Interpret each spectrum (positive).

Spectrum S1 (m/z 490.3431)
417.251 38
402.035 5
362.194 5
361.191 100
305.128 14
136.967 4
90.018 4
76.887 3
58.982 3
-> Ion formula probably C29H49NO3P+. Another ion of the same compound would help confirm this. Observed at 747 s.
Peak formulas, by exact mass: 361.191 C21H30O3P+

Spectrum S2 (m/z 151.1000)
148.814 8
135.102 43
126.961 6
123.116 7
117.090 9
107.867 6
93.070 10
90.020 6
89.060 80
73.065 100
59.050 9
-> Low-mass fragments fit 93.070 C7H9+. Formula: undetermined. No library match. Observed at 750 s.

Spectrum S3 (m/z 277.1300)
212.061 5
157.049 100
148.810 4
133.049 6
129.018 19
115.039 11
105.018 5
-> Low-mass fragments fit 115.039 C5H7O3+, 105.018 C3H5O4+. Formula: undetermined. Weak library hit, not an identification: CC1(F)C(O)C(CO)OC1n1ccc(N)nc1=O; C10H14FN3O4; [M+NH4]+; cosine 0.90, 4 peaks. Observed at 750 s.

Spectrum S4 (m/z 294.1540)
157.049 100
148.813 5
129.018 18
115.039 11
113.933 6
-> Likely Triethyl citrate, CCOC(=O)CC(O)(CC(=O)OCC)C(=O)OCC or a close isomer (C12H20O7, [M+NH4]+). Observed at 752 s.
Chance of each structure for C12H20O7 [M+NH4]+: Triethyl citrate, CCOC(=O)CC(O)(CC(=O)OCC)C(=O)OCC 0.15; triethyl 1-hydroxypropane-1,2,3-tricarboxylate, CCOC(=O)CC(C(=O)OCC)C(O)C(=O)OCC 0.04; something else 0.81
Peak formulas, by exact mass: 115.039 C5H7O3+; 129.018 C5H5O4+; 157.049 C7H9O4+

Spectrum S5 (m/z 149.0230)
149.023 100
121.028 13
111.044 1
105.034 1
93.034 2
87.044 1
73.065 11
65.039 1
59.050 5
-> Composition C8H5O3+; not identified further. Observed at 752 s.

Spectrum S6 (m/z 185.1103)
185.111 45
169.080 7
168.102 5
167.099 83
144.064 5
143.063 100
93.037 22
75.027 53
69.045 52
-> Precursor loses H2O to 167.099, C3H6 to 143.063. Low-mass fragments fit 69.045 C3H5N2+. Formula: undetermined. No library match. Observed at 754 s.

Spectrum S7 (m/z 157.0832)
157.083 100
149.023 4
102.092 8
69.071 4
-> Ion formula probably C6H14NaO3+. Another ion of the same compound would help confirm this. Observed at 756 s.

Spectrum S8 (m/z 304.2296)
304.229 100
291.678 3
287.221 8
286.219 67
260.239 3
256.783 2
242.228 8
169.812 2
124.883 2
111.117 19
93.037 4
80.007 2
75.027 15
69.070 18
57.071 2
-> Precursor loses H2O to 286.219. Ranked ion formulas (unconfirmed): C16H34NO2S+ (score 0.52, explains 63%). If right, neutral C16H33NO2S, [M+H]+. Assuming C16H34NO2S+: peaks explained: 286.219 C16H32NOS+, 111.117 C8H15+, 93.037 C3H9OS+, 75.027 C3H7S+, 69.070 C5H9+. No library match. Observed at 757 s.

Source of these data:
Organisms in the study include: Bacteria, Fungi
MS platform: Q Exactive Plus
Preparation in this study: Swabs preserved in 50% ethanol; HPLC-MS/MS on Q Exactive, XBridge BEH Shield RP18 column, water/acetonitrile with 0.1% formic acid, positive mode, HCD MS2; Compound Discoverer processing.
Material: building material coupon swab
Setting: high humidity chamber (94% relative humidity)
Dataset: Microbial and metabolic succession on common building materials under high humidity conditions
